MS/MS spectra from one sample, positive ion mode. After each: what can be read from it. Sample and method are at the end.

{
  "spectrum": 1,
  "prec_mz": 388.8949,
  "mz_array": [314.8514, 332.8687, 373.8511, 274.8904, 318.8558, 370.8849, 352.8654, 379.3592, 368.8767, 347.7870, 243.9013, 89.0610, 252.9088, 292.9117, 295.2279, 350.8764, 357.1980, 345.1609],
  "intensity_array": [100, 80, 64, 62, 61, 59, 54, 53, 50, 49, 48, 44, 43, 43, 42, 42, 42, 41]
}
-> Neutral losses: H2O to 370.8849. tR 4.0 min.

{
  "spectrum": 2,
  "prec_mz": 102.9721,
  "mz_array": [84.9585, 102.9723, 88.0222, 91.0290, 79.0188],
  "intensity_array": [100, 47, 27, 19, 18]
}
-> Likely inorganic or metal-containing ion. This scan alone may not settle the call. Estimated probability 0.71. tR 3.7 min.

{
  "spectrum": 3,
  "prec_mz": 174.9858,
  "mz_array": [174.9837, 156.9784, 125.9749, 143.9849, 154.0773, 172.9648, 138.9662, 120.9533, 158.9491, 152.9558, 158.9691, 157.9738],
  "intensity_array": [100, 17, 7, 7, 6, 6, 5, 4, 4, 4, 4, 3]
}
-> Likely inorganic or metal-containing ion. This scan alone may not settle the call. Estimated probability 0.72. tR 4.2 min.

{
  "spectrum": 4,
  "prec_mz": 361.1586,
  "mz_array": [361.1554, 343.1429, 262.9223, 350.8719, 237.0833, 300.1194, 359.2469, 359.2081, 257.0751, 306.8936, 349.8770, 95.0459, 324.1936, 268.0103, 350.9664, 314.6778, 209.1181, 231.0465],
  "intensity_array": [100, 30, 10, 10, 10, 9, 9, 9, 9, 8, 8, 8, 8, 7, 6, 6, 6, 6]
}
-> Tentatively nadifloxacin, CC1CCc2c(N3CCC(O)CC3)c(F)cc3c(=O)c(C(=O)O)cn1c23 (C19H21FN2O4, [M+H]+). tR 4.0 min.

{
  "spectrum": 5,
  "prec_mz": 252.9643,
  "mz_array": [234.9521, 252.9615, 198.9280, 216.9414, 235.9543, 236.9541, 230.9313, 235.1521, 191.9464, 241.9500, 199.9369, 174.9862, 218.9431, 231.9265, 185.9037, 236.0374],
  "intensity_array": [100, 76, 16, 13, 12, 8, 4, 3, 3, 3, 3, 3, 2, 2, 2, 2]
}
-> Likely inorganic or metal-containing ion. Estimated probability 0.80. tR 4.0 min.

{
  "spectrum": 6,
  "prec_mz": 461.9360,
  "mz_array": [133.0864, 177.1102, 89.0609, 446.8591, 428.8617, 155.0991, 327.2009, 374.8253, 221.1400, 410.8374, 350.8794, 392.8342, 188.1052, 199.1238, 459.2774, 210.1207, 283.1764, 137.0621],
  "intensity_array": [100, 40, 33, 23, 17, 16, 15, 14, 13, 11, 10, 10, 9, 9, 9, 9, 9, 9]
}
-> Not annotated. tR 3.7 min.

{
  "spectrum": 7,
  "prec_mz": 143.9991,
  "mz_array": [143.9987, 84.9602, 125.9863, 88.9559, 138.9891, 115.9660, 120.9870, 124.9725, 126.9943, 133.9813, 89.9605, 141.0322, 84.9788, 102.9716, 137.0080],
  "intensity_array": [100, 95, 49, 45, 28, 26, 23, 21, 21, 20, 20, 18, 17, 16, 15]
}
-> Likely inorganic or metal-containing ion. This scan alone may not settle the call. Estimated probability 0.76. tR 3.8 min.

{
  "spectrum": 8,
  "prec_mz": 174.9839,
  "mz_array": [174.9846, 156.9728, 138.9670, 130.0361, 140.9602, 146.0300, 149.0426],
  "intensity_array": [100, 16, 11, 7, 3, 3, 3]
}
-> Likely inorganic or metal-containing ion. This scan alone may not settle the call. Estimated probability 0.77. tR 3.9 min.

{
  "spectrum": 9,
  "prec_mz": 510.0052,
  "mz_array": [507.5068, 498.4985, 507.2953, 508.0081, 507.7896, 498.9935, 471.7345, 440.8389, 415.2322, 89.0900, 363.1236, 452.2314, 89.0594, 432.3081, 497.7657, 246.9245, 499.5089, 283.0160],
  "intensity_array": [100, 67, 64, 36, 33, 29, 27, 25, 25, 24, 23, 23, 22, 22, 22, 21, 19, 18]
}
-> No annotation. tR 4.3 min.

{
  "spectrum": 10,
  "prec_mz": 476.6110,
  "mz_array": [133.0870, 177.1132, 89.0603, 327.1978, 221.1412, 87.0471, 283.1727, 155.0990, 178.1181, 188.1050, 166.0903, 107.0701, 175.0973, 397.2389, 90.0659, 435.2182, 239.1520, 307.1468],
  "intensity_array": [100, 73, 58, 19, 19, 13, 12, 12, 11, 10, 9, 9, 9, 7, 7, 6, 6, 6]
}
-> No confident match or formula. tR 3.8 min.

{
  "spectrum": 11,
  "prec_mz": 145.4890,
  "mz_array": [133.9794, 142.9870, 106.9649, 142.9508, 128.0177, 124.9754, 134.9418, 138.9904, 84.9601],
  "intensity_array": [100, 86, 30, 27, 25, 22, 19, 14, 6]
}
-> Likely inorganic or metal-containing ion. Estimated probability 0.80. tR 3.8 min.

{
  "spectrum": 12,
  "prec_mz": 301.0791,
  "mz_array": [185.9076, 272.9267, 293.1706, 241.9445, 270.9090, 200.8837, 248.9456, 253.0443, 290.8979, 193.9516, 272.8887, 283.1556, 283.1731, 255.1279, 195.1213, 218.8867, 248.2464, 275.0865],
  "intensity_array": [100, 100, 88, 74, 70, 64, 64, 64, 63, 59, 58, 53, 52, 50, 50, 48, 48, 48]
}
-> Best ion formula, uncertain: C18H15NaOP+. This ion alone may not settle the call. tR 4.5 min.

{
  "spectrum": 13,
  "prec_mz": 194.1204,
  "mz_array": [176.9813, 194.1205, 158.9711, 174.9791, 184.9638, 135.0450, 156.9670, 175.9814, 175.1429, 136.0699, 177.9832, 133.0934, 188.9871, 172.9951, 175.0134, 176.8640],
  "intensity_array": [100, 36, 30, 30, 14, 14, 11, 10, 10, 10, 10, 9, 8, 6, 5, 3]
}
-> Likely inorganic or metal-containing ion. This scan alone may not settle the call. Estimated probability 0.78. tR 4.2 min.

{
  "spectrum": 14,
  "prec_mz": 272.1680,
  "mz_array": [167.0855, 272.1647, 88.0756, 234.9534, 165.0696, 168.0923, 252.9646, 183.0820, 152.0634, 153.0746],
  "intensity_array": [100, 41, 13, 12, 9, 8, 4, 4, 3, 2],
  "ann": ["C13H11+", "C17H22NO2+ precursor", "C4H10NO+", "", "", "", "", "", "", ""]
}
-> Ion C17H22NO2+, likely [M+H]+ of C17H21NO2; structure open. Estimated probability 0.74. tR 3.7 min.
Candidates for C17H21NO2 [M+H]+, with the chance of each: Diphenhydramine-N-oxide, C[N+](C)([O-])CCOC(c1ccccc1)c1ccccc1, p=19%; something else, p=81%

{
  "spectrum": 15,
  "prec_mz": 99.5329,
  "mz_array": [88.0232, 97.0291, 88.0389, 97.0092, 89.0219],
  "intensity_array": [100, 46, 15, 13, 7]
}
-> No annotation. tR 3.7 min.

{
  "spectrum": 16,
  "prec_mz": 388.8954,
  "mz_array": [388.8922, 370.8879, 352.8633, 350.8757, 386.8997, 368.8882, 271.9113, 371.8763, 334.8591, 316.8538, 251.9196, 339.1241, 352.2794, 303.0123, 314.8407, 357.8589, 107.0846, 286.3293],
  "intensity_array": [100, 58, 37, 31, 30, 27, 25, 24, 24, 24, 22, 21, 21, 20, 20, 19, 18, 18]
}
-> Neutral losses: H2O to 370.8879, HF to 368.8882. tR 4.4 min.

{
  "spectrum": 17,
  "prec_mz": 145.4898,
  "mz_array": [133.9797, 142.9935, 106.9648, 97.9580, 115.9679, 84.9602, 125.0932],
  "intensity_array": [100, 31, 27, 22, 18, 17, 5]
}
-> Likely inorganic or metal-containing ion. This scan alone may not settle the call. Estimated probability 0.78. tR 4.5 min.

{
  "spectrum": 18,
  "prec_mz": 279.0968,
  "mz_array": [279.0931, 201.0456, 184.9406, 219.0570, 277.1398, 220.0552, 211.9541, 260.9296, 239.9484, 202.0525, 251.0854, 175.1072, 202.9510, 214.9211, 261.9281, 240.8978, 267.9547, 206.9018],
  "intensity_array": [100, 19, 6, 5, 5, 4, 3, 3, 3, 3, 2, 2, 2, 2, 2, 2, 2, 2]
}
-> Best ion formula, uncertain: C18H16OP+. This scan alone may not settle the call. tR 4.5 min.

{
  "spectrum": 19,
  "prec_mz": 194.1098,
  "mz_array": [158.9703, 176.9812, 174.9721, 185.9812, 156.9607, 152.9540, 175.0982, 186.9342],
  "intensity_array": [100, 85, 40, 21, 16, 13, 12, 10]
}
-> Likely inorganic or metal-containing ion. This scan alone may not settle the call. Estimated probability 0.78. tR 4.2 min.

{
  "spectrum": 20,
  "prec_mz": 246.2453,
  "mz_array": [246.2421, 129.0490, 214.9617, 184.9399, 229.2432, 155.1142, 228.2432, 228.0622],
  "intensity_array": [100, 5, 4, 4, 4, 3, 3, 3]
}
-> Best ion formula, uncertain: C14H32NO2+. This scan alone may not settle the call. tR 4.0 min.

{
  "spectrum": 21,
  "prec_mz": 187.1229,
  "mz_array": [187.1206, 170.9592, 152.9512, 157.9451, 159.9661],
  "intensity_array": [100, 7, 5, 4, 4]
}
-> Best ion formula, uncertain: C10H16N2Na+. This ion alone may not settle the call. tR 4.2 min.

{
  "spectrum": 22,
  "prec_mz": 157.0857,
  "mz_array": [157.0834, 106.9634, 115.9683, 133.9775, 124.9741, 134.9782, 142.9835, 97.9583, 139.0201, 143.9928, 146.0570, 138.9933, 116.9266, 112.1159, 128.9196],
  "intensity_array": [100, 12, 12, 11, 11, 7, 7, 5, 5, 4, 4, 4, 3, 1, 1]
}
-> Best ion formula, uncertain: C6H14NaO3+. This scan alone may not settle the call. tR 3.9 min.

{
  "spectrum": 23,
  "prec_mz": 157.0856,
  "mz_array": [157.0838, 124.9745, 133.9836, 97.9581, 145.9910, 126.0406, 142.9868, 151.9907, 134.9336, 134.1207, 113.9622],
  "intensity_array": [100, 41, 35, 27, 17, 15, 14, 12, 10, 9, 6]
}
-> Best ion formula, uncertain: C6H14NaO3+. This scan alone may not settle the call. Some main peaks are unassigned, so the spectrum may be mixed. tR 4.4 min.

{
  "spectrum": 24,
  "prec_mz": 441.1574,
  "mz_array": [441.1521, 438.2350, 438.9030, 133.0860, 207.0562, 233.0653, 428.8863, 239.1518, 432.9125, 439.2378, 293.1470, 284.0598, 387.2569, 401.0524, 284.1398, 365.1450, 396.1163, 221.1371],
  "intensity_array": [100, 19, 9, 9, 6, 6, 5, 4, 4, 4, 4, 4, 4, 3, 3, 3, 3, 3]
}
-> Best ion formula, uncertain: C22H26NaO8+. This ion alone may not settle the call. tR 3.6 min.

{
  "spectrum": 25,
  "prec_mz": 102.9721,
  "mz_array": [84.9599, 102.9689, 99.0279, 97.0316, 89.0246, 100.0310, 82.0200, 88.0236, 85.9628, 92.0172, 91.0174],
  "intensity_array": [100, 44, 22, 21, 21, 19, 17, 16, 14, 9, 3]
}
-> Likely inorganic or metal-containing ion. This scan alone may not settle the call. Estimated probability 0.75. tR 4.5 min.

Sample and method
Organism: Homo sapiens
MS platform: maXis
Study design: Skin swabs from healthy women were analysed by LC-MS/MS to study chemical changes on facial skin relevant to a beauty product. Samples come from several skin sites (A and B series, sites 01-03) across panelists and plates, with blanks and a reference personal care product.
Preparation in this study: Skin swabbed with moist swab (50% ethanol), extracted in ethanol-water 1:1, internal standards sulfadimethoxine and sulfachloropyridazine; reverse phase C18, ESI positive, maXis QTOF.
Material: facial skin swab
Clinical group: healthy
Extract: ethanol-water 1:1
Method: C18 reverse phase, ESI positive, maXis
Data set: Shiseido skin samples
